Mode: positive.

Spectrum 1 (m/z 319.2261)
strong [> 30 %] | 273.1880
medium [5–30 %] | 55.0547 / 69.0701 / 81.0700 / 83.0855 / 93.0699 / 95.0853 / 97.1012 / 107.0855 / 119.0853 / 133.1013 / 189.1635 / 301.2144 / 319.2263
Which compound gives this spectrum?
Best ion formula, uncertain: C20H31O3+. Estimated probability 0.68. Retention time: 382 s.

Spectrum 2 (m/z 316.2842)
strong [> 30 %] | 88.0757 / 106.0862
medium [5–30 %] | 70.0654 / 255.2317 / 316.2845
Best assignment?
Likely N,N-bis(2-hydroxyethyl)tetradecanamide, CCCCCCCCCCCCCC(=O)N(CCO)CCO or a close isomer (C18H37NO3, [M+H]+). Estimated probability 0.73. Retention time: 382 s.
Chance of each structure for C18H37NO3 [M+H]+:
  N,N-bis(2-hydroxyethyl)tetradecanamide, CCCCCCCCCCCCCC(=O)N(CCO)CCO 0.73
  not listed 0.27

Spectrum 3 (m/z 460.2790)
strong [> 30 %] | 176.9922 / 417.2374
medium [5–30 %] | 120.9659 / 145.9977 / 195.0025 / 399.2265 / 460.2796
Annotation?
Tentatively the lipid LPE O-16:1 (C21H44NO6P, [M+Na]+). Estimated probability 0.54. Retention time: 383 s.

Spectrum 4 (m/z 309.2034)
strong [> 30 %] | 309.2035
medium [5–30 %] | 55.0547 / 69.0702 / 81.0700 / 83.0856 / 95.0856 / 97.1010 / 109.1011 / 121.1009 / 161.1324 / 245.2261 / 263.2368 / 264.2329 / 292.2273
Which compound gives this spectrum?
Main product ions: 97.1010 C7H13+, 95.0856 C7H11+, 81.0700 C6H9+, 69.0702 C5H9+. C16H30NaO4+; most likely C16H30O4 as [M+Na]+. No structure assigned. Estimated probability 0.71. Retention time: 383 s.

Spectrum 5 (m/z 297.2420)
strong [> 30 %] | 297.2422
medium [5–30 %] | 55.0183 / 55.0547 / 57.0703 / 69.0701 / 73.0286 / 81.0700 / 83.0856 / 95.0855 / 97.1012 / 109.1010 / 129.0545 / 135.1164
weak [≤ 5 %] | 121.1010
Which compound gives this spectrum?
Fragments: 83.0856 C6H11+, 73.0286 C3H5O2+, 69.0701 C5H9+. The ion is C18H33O3+. Likely class: Glycerolipids. Estimated probability 1.00. Retention time: 384 s.

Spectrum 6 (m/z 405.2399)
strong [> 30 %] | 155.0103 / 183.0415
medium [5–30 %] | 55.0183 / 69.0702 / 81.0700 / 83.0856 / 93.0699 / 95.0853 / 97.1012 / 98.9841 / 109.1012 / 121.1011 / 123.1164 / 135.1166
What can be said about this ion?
Fragments with one fitting formula: 109.1012 C8H13+, 95.0853 C7H11+, 83.0856 C6H11+, 81.0700 C6H9+, 69.0702 C5H9+. Candidate ion formulas, none certain: C20H38O6P+ 0.42. Retention time: 385 s.

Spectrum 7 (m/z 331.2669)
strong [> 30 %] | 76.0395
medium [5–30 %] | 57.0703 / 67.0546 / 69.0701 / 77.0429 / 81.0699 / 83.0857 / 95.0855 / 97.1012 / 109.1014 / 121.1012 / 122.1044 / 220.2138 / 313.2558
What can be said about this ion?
Mass differences fit H2O to 313.2558. Tentatively 3-hydroxyhexadecanoyl glycine, CCCCCCCCCCCCCC(O)CC(=O)NCC(=O)O or a related isomer (C18H35NO4, [M+H]+). What was isolated is the M+1 isotope of that ion. Estimated probability 0.53. Retention time: 388 s.

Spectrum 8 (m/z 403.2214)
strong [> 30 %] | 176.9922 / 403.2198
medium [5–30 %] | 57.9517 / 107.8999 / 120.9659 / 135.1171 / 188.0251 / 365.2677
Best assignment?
Best ion formula, uncertain: C18H37NaO6P+. This scan alone may not settle the call. Estimated probability 0.74. Retention time: 389 s.
Chance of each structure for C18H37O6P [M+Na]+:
  12-phosphonooxyoctadecanoate, CCCCCCC(CCCCCCCCCCC(=O)O)OP(=O)(O)O 0.08
  1-O-pentadecylglycerone 3-phosphate, CCCCCCCCCCCCCCCOCC(=O)COP(=O)(O)O 0.07
  9-phosphonooxyoctadecanoic acid, CCCCCCCCCC(CCCCCCCC(=O)O)OP(=O)(O)O 0.03
  10-phosphonooxyoctadecanoic acid, CCCCCCCCC(CCCCCCCCC(=O)O)OP(=O)(O)O 0.03
  (2-tetradecyl-1,3-dioxan-5-yl) dihydrogen phosphate, CCCCCCCCCCCCCCC1OCC(OP(=O)(O)O)CO1 0.03
  not listed 0.76

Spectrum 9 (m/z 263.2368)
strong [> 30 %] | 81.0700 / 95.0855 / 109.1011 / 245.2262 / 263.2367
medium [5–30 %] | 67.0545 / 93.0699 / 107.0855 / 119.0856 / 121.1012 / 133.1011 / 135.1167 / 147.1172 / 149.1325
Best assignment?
Mass differences fit H2O to 245.2262. The ion is C18H31O+. Likely class: Fatty Acyls. Estimated probability 1.00. Retention time: 390 s.

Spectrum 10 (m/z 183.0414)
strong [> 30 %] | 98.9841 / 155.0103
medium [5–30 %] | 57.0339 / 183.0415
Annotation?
Mass differences fit C2H4 to 155.0103. Assigned ions: 155.0103 C3H8O5P+, 98.9841 H4O4P+, 57.0339 C3H5O+. C5H12O5P+; most likely C5H11O5P as [M+H]+. No structure assigned. Likely class: Organic phosphoric acids and derivatives. Estimated probability 0.88. Retention time: 393 s.
Chance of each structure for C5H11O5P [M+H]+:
  ethyl oxiran-2-ylmethyl hydrogen phosphate, CCOP(=O)(O)OCC1CO1 0.30
  CCOP1(=O)OCC(CO)O1 (in silico) 0.10
  CCOP1(=O)OCC(O)CO1 (in silico) 0.03
  not listed 0.57

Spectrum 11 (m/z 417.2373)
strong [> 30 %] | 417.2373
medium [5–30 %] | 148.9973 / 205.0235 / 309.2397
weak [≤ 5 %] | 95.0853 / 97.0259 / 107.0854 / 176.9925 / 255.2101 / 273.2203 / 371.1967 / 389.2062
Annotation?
Mass differences fit C2H6O to 371.1967. C19H39NaO6P+; most likely C19H39O6P as [M+Na]+. No structure assigned. Estimated probability 0.83. Retention time: 394 s.

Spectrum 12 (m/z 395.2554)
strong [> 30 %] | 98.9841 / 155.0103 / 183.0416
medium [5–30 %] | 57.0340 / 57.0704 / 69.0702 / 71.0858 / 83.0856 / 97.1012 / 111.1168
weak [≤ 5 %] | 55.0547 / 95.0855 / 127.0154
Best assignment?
Tentatively the lipid LPA O-16:1 (C19H39O6P, [M+H]+). Estimated probability 0.57. Retention time: 394 s.

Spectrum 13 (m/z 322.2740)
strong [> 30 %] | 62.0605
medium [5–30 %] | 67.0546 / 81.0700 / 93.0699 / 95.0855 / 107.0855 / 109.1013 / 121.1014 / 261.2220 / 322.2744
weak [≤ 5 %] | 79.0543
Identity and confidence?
Peaks explained: 95.0855 C7H11+, 62.0605 C2H8NO+. Tentatively the lipid NAE 18:3 (C20H35NO2, [M+H]+). Estimated probability 0.97. Retention time: 395 s.

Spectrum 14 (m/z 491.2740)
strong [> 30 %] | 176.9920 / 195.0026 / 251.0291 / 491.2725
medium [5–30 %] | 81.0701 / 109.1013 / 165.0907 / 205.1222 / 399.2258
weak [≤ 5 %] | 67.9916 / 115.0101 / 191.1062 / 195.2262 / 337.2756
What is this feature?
Tentatively the lipid LPG O-16:1 (C22H45O8P, [M+Na]+). Estimated probability 0.68. Retention time: 396 s.

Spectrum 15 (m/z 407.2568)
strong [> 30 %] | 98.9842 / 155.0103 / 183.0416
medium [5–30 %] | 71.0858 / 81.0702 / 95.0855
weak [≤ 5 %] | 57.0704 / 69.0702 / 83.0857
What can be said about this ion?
Fragments with one fitting formula: 95.0855 C7H11+, 81.0702 C6H9+, 71.0858 C5H11+. Candidate ion formulas, none certain: C20H40O6P+ 0.12. Retention time: 397 s.

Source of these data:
Source given for the study: environmental samples
MS platform: Q Exactive
Preparation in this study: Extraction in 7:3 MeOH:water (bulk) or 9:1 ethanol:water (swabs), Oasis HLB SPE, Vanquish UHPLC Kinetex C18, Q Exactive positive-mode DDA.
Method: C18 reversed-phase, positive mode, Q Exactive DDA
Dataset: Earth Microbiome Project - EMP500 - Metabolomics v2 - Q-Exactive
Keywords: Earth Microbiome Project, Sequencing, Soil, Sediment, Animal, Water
